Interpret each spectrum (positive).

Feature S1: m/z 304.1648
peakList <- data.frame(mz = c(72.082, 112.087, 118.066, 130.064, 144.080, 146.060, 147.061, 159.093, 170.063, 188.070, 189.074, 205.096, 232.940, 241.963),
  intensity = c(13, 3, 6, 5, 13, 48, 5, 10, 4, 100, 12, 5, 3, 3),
  assignment = c(NA, NA, "C8H8N+", NA, "C10H10N+", "C9H8NO+", NA, NA, NA, "C11H10NO2+", NA, "C11H13N2O2+ loss of C5H9NO", NA, NA))
[M+H]+ of C16H21N3O3; a weak lead is Val-trp, CC(C)C(N)C(=O)NC(Cc1c[nH]c2ccccc12)C(=O)O or something close to it. Class: Carboxylic acids and derivatives. Elutes at 2.8 min.
Ranked candidates for C16H21N3O3 [M+H]+: Val-trp, CC(C)C(N)C(=O)NC(Cc1c[nH]c2ccccc12)C(=O)O, p=0.62; 2-(2-aminopentanoylamino)-3-(1H-indol-3-yl)propanoic acid, CCCC(N)C(=O)NC(Cc1c[nH]c2ccccc12)C(=O)O, p=0.07; tryptophylvaline, CC(C)C(NC(=O)C(N)Cc1c[nH]c2ccccc12)C(=O)O, p=0.04; other, p=0.27

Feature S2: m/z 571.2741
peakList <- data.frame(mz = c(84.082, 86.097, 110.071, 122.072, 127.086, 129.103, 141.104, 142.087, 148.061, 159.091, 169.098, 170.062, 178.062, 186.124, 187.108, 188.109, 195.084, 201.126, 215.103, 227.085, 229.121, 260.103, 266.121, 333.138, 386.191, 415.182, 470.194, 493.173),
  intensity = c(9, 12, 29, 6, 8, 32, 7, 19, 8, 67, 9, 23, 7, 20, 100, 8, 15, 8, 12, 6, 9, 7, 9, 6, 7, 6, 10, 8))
By mass alone: 159.091 C10H11N2+, 148.061 C5H10NO4+, 142.087 C7H12NO2+, 129.103 C6H13N2O+, 110.071 C5H8N3+. Commonly read as 159.091 (tryptophan immonium), 110.071 (histidine immonium), though other structures fit. Formula: undetermined. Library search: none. Elutes at 3.7 min.

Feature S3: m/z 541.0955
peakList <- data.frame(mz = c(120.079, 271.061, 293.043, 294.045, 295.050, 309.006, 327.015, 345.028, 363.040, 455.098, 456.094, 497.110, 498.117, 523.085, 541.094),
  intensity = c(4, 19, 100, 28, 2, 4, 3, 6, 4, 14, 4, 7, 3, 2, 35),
  assignment = c(NA, "C15H11O5+", "C17H9O5+", NA, NA, "C7H10NaO12+", NA, NA, NA, "C23H19O10+ loss of CH3NaO3", NA, NA, NA, NA, "C24H22NaO13+ (precursor)"))
[M+Na]+ of C24H22O13; probably Malonylgenistin, O=C(O)CC(=O)OCC1OC(Oc2cc(O)c3c(=O)c(-c4ccc(O)cc4)coc3c2)C(O)C(O)C1O or a near isomer. Elutes at 3.8 min.
Ranked candidates for C24H22O13 [M+Na]+: Malonylgenistin, O=C(O)CC(=O)OCC1OC(Oc2cc(O)c3c(=O)c(-c4ccc(O)cc4)coc3c2)C(O)C(O)C1O, p=0.23; O=C(O)CC(=O)OCC1OC(Oc2cc(O)c3c(=O)cc(-c4ccc(O)cc4)oc3c2)C(O)C(O)C1O, p=0.16; other, p=0.61

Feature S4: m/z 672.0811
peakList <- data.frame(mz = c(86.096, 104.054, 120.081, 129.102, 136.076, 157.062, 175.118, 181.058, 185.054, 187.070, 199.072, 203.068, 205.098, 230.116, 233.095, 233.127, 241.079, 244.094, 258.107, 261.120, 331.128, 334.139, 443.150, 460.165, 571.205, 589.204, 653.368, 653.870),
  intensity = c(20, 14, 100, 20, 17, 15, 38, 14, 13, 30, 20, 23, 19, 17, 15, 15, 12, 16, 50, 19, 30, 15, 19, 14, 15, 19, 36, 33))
By mass alone: 136.076 C8H10NO+, 120.081 C8H10N+, 86.096 C5H12N+. Commonly read as 136.076 (tyrosine immonium), 120.081 (phenylalanine immonium), 86.096 (leucine or isoleucine immonium), though other structures fit. Formula: undetermined. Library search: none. Elutes at 3.9 min.

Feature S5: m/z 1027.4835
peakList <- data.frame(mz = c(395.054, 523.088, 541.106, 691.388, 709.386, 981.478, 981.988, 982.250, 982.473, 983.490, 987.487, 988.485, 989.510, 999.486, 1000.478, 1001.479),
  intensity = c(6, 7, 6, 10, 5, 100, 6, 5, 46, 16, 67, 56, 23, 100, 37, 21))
Losses from the precursor: CO to 999.486, CH2O2 to 981.478. Formula: undetermined. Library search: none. Elutes at 5.4 min.

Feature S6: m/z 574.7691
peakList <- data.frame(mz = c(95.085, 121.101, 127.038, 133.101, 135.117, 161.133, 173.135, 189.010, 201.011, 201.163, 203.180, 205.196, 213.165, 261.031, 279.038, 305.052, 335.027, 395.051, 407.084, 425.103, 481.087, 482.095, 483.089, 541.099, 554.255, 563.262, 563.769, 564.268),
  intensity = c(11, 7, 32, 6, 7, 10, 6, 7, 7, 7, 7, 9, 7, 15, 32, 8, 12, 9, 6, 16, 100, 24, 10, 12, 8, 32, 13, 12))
By mass alone: 161.133 C12H17+, 135.117 C10H15+, 133.101 C10H13+, 121.101 C9H13+. Formula: undetermined. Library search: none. Elutes at 5.7 min.

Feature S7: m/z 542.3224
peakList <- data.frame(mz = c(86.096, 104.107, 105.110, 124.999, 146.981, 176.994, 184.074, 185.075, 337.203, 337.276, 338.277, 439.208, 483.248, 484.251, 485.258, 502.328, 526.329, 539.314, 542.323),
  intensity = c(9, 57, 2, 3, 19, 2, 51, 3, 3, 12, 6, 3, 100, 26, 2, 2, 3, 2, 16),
  assignment = c("C5H12N+", "C5H14NO+", NA, NA, "C2H5NaO4P+", NA, NA, NA, NA, "C24H35N+•", NA, NA, "C23H41NaO7P+ loss of C3H9N", NA, NA, NA, NA, NA, "C26H50NNaO7P+ (precursor)"))
Likely the lipid LPC 18:2 (C26H50NO7P, [M+Na]+). Elutes at 6.4 min.

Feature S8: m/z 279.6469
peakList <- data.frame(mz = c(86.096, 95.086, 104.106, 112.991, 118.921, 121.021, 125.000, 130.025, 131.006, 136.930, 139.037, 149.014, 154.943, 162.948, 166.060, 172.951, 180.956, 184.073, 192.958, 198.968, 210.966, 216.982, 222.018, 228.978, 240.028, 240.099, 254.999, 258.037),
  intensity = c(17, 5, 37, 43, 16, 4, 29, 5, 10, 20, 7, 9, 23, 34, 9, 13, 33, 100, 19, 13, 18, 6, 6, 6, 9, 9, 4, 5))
Formula: undetermined. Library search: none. Elutes at 6.4 min.

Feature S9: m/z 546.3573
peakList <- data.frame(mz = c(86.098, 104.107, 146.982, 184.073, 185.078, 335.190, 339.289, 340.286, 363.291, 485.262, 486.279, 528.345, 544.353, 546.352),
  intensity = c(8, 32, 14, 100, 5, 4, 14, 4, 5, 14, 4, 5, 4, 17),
  assignment = c(NA, "C5H14NO+", NA, "C5H15NO4P+", NA, NA, "C21H39O3+", NA, NA, NA, NA, "C28H51NO6P+ loss of H2O", NA, "C28H53NO7P+ (precursor)"))
Likely the lipid LPC 20:3 (C28H52NO7P, [M+H]+). Elutes at 6.6 min.

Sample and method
Source: Acinonyx jubatus
Acquired on: maXis
Run details: material: Nebraska Special Beef meat diet
Study: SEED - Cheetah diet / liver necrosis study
Keywords: cheetah, liver, diet, food, fecal
Repository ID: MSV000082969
